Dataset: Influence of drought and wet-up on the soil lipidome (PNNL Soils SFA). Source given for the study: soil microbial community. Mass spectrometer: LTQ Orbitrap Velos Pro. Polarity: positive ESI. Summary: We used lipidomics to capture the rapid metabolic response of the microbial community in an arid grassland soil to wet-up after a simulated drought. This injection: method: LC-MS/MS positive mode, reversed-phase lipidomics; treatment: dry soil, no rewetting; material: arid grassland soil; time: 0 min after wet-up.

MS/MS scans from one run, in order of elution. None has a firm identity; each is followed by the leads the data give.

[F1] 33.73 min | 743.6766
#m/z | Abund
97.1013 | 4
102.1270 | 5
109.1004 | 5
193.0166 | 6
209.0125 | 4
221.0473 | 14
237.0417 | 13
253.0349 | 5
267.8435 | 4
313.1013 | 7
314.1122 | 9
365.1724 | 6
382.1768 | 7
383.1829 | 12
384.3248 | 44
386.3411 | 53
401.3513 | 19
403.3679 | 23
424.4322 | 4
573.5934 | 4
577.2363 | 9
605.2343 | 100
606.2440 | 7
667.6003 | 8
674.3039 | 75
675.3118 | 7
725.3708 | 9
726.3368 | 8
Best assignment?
Best ion formula, uncertain: C49H88N2NaO+. A better scan would help confirm this.

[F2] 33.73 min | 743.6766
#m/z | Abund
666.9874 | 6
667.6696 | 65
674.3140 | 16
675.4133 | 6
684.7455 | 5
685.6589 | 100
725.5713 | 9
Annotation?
Best ion formula, uncertain: C49H88N2NaO+. A better scan would help confirm this.

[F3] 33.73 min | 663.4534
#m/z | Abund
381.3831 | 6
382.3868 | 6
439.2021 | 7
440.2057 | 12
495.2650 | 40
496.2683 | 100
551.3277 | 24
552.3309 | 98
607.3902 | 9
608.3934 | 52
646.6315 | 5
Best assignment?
Composition C42H64O4P+; not identified further.

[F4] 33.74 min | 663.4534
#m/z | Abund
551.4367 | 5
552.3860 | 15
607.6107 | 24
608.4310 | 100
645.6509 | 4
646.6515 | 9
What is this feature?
[M+H]+ of C42H63O4P, probably Tris(2,4-di-tert-butylphenyl)phosphate, CC(C)(C)c1ccc(OP(=O)(Oc2ccc(C(C)(C)C)cc2C(C)(C)C)Oc2ccc(C(C)(C)C)cc2C(C)(C)C)c(C(C)(C)C)c1. A better scan would help confirm this.
Peak assignments: 608.4310 C39H61O3P+•
Candidates for C42H63O4P [M+H]+, with the chance of each: Tris(2,4-di-tert-butylphenyl)phosphate, CC(C)(C)c1ccc(OP(=O)(Oc2ccc(C(C)(C)C)cc2C(C)(C)C)Oc2ccc(C(C)(C)C)cc2C(C)(C)C)c(C(C)(C)C)c1, p=77% | something else, p=23%

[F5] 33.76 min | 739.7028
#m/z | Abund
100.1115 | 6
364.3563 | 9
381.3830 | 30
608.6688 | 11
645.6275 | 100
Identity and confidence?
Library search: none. Ranked ion formulas (unconfirmed): C49H91N2O2+, score 0.61. Assuming C49H91N2O2+: fragments: 645.6275 C42H81N2O2+, 608.6688 C41H86NO+, 381.3830 C24H49N2O+, 364.3563 C24H46NO+, 100.1115 C6H14N+.

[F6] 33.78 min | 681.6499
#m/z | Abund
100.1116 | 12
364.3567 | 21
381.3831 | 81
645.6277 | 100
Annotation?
[M+H]+ of C42H84N2O4; a weak lead is CCCCCCC(O)CCCCCCCCCCC(=O)NCCCCCCNC(=O)CCCCCCCCCCC(O)CCCCCC or something close to it.
Peak assignments: 645.6277 C42H81N2O2+ loss of 2 H2O | 381.3831 C24H49N2O+ | 364.3567 C24H46NO+ | 100.1116 C6H14N+
Candidates for C42H84N2O4 [M+H]+, with the chance of each: CCCCCCC(O)CCCCCCCCCCC(=O)NCCCCCCNC(=O)CCCCCCCCCCC(O)CCCCCC, p=58% | something else, p=42%

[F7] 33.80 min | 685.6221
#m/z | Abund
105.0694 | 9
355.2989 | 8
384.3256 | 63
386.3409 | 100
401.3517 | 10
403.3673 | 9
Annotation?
Best ion formula, uncertain: C44H81N2O3+.
Peak assignments: 403.3673 C26H47N2O+ | 401.3517 C26H45N2O+ | 386.3409 C26H44NO+ | 384.3256 C26H42NO+ | 355.2989 C25H39O+ | 105.0694 C8H9+
Candidates for C44H80N2O3 [M+H]+, with the chance of each: CCCCCCCCCCCCCCCCCC(=O)NCc1cccc(CNC(=O)CCCCCCCCCCC(O)CCCCCC)c1, p=15% | CCCCCCCCCCCCCCCCCC(=O)NCc1ccc(CNC(=O)CCCCCCCCCCC(O)CCCCCC)cc1 (in silico), p=4% | something else, p=81%

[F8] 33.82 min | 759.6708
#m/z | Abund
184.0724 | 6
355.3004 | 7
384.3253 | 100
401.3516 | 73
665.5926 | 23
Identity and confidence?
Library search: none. Ranked ion formulas (unconfirmed): C44H92N2O5P+, score 0.20.

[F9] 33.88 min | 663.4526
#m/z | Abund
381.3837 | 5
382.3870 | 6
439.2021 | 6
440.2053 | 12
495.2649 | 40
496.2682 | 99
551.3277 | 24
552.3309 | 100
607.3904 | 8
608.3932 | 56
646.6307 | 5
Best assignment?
Composition C42H64O4P+; not identified further.

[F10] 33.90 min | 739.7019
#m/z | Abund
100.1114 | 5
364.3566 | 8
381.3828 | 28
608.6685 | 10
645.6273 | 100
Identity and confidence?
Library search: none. Ranked ion formulas (unconfirmed): C49H91N2O2+, score 0.43. By mass alone: 100.1114 C6H14N+.

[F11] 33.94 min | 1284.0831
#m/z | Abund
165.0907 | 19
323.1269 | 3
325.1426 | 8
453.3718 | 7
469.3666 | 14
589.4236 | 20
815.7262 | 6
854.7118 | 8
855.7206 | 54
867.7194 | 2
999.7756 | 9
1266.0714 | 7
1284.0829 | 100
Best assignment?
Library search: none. No confident formula. Neutral losses: H2O to 1266.0714. By mass alone: 165.0907 C10H13O2+.

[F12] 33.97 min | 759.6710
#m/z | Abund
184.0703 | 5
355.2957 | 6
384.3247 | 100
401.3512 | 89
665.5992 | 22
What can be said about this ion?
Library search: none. Ranked ion formulas (unconfirmed): C44H92N2O5P+, score 0.29.

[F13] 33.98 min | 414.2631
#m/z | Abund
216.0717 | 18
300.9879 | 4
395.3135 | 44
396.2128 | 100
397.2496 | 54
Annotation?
Composition C25H36NO4+; not identified further. A better scan would help confirm this. Some main peaks are unassigned, so the spectrum may be mixed.

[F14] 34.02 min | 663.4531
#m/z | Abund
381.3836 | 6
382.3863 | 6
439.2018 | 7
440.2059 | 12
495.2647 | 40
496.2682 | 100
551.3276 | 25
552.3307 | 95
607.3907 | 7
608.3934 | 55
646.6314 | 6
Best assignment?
Composition C42H64O4P+; not identified further. Some main peaks are unassigned, so the spectrum may be mixed.

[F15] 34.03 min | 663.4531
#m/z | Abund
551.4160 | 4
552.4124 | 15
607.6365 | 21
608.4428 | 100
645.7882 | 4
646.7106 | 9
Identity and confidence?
Composition C42H64O4P+; not identified further. A better scan would help confirm this. Some main peaks are unassigned, so the spectrum may be mixed.
